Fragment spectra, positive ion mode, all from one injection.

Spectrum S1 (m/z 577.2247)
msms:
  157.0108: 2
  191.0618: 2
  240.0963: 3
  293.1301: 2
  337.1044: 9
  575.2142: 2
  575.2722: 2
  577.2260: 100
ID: Tentative formulas, best first: C28H38ClN4O5S+ (88% of fragment height). Eluted at 209 s.

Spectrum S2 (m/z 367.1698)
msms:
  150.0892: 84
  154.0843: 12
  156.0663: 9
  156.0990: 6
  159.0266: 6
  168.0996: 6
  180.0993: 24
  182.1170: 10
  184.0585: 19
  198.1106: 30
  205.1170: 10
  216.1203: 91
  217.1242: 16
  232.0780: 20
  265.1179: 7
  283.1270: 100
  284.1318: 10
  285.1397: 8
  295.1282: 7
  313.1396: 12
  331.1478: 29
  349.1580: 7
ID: Mass differences fit 2 H2O to 331.1478, 3 H2O to 313.1396, C6H10O5 to 205.1170. Eluted at 19 s.

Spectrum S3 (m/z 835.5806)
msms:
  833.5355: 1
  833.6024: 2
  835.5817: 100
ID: Tentative composition C42H84NaO14+. Another ion of the same compound would help confirm this. Eluted at 533 s.

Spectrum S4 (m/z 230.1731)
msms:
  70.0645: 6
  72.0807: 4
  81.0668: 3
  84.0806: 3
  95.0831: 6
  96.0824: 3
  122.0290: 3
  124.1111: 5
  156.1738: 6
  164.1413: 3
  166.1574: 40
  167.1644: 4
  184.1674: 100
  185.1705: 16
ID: Tentative composition C12H24NO3+. A better scan would help confirm this. Eluted at 183 s.

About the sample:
Organism: Homo sapiens
Instrument: maXis
Sample metadata: treatment: before probiotic supplement; material: vaginal swab; method: C18 RP-UHPLC, positive, Bruker maXis Impact; clinical group: pregnant
Dataset: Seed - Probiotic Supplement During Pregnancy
